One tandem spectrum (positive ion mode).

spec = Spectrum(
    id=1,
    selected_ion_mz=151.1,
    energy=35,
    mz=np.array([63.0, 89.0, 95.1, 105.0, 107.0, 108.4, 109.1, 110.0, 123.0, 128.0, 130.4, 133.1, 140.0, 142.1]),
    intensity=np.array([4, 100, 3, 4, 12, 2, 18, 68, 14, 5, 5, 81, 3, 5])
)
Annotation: Best ion formula, uncertain: C6H15O4+. The call may need more than this one scan. Retention 1829 s.

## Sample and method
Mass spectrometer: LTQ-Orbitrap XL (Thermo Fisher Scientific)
Sample: a blank or control run
Data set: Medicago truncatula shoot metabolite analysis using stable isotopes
